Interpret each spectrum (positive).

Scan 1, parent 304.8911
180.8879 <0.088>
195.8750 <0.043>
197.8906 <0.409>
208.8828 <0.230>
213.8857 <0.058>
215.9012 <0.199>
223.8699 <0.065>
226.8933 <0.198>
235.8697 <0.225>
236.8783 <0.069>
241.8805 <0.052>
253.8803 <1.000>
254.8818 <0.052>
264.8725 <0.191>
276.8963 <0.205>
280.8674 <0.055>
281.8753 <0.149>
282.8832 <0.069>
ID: Likely inorganic or metal-containing ion. Retention 518 s.

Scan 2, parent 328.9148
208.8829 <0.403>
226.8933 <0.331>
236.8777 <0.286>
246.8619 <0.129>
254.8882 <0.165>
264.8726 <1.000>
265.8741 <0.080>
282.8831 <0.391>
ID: Likely inorganic or metal-containing ion. Retention 518 s.

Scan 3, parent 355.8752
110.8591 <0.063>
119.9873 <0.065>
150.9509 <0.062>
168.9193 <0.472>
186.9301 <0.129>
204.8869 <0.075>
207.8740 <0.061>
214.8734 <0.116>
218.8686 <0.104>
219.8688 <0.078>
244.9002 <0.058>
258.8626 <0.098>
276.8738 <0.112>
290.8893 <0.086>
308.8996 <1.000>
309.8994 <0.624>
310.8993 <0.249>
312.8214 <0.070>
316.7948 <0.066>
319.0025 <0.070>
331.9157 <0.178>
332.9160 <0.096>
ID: Likely inorganic or metal-containing ion. Retention 519 s.

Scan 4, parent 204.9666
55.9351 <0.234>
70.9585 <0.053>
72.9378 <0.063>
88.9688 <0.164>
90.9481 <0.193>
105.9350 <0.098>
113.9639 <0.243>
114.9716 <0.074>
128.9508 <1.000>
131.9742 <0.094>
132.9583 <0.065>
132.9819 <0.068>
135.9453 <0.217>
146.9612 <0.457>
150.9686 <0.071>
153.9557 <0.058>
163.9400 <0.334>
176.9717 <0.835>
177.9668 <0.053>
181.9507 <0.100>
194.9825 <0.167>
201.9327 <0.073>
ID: Likely inorganic or metal-containing ion. Retention 520 s.

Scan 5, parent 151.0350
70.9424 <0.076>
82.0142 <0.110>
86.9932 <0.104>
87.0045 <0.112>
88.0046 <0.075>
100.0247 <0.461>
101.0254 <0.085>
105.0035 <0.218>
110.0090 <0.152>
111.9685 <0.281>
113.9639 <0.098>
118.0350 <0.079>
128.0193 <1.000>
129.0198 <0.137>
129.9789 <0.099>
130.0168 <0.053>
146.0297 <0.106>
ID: Likely magnesium adduct ion: MgC5H7N2O2+. Retention 520 s.

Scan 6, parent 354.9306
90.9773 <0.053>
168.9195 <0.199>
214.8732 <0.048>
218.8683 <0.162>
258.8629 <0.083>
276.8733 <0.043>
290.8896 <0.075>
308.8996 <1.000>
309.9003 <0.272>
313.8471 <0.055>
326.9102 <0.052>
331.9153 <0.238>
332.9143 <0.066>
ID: Likely inorganic or metal-containing ion. Retention 520 s.

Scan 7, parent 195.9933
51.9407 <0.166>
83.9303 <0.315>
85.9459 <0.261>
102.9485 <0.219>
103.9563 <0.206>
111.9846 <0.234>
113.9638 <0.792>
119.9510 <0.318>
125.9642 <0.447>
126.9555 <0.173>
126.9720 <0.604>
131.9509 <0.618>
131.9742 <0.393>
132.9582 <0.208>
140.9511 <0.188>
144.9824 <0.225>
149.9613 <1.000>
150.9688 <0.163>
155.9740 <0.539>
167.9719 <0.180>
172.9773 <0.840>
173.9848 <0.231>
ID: Likely inorganic or metal-containing ion. Retention 521 s.

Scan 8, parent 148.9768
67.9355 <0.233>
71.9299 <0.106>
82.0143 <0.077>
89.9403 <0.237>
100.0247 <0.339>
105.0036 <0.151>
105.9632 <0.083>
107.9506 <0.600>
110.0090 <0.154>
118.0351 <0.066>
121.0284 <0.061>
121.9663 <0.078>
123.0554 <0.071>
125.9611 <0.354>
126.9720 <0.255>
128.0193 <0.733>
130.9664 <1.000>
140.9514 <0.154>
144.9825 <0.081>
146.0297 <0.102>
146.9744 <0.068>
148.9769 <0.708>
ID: Likely inorganic or metal-containing ion. Retention 521 s.

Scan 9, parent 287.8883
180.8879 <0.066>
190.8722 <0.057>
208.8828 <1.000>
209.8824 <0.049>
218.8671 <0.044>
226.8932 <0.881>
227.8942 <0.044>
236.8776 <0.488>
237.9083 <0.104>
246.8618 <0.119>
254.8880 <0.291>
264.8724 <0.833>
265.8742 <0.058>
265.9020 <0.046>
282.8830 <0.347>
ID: Likely inorganic or metal-containing ion. Retention 522 s.

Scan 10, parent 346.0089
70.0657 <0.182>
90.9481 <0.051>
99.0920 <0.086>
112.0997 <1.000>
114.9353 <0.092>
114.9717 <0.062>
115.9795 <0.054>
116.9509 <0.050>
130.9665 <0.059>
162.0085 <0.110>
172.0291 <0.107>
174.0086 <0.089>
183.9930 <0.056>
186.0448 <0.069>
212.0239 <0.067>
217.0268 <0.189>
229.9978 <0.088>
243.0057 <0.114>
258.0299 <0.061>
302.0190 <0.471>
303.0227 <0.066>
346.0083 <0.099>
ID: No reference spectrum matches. No formula scored well. Precursor loses CO2 to 302.0190. Retention 522 s.

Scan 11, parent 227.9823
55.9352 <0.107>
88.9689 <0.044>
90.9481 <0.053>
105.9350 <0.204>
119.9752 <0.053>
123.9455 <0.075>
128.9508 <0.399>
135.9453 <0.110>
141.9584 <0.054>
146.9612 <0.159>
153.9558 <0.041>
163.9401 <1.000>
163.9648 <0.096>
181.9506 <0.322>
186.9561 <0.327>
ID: Likely inorganic or metal-containing ion. Retention 523 s.

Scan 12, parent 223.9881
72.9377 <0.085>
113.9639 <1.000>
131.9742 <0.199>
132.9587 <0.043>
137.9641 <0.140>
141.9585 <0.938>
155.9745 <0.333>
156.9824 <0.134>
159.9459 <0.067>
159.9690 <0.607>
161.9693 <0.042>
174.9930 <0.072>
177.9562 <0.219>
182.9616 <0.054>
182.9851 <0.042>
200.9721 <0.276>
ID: Likely inorganic or metal-containing ion. Retention 523 s.

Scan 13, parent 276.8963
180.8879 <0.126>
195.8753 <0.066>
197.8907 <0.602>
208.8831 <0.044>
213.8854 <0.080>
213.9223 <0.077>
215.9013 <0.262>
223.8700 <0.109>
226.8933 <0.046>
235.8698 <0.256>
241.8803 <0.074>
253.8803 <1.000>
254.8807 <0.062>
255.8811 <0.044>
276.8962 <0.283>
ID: Likely inorganic or metal-containing ion. Retention 523 s.

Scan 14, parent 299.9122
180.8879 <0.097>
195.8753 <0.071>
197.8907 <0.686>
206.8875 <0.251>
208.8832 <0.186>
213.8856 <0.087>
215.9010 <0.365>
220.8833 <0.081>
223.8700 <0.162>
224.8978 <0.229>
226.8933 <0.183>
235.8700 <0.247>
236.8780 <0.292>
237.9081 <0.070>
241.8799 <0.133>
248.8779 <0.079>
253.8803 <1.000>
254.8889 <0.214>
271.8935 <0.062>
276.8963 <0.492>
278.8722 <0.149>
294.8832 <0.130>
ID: Likely inorganic or metal-containing ion. Retention 523 s.

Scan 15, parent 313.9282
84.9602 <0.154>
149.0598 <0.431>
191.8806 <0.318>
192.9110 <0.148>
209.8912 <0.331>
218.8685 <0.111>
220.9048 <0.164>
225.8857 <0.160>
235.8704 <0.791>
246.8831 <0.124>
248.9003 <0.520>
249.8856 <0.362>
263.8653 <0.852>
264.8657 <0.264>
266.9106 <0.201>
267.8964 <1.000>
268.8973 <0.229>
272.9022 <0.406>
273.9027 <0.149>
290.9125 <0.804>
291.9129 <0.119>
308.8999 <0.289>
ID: Likely inorganic or metal-containing ion. Retention 524 s.

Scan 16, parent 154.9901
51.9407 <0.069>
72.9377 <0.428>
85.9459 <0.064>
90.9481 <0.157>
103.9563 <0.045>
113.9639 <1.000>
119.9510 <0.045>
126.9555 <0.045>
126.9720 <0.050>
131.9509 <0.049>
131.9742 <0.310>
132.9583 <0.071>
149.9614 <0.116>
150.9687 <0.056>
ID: Likely inorganic or metal-containing ion. Retention 524 s.

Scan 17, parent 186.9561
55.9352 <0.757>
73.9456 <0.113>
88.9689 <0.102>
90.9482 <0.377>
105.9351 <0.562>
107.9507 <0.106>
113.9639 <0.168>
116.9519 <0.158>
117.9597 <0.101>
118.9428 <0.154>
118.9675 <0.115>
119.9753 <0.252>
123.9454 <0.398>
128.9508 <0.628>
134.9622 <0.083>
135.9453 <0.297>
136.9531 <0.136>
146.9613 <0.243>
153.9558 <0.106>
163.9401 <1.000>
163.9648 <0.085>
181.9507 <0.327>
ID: Likely inorganic or metal-containing ion. Retention 526 s.

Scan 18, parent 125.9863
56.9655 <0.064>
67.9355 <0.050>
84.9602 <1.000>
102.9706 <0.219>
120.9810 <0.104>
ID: Likely calcium adduct ion: CaC3H4NO2+. Retention 526 s.

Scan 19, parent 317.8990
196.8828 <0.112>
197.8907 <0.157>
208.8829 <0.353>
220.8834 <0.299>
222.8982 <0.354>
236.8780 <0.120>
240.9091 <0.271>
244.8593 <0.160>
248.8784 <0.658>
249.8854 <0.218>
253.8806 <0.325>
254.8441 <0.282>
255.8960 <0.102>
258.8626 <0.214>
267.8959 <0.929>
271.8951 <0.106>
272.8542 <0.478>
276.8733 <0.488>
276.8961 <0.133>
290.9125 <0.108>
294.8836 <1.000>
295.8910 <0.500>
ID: Likely inorganic or metal-containing ion. Retention 526 s.

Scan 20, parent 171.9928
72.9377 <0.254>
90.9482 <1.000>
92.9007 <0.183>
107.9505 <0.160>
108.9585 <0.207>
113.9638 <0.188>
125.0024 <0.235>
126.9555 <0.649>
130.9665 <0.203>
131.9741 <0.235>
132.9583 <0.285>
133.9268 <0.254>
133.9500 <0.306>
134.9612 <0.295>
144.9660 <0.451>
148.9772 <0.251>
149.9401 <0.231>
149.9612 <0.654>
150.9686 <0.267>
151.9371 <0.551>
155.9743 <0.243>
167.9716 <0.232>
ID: Likely inorganic or metal-containing ion. Retention 527 s.

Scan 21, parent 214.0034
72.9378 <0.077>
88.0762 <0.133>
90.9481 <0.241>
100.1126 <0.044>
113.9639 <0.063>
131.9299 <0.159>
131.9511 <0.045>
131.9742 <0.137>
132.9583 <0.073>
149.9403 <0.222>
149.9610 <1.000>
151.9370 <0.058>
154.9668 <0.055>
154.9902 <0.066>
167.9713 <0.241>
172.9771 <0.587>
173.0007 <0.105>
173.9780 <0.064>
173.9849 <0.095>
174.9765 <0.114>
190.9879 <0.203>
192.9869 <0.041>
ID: Likely inorganic or metal-containing ion. Retention 527 s.

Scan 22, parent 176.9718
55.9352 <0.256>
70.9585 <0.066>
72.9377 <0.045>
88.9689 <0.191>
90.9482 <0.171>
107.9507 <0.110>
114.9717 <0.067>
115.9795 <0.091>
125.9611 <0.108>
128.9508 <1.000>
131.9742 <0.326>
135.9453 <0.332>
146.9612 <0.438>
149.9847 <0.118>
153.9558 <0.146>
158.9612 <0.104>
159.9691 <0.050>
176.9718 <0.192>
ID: Likely inorganic or metal-containing ion. Retention 527 s.

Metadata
Organism or sample type: Homo sapiens
MS platform: Q Exactive
Material: blood plasma
Data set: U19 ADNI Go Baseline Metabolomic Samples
Tags: plasma
Accession: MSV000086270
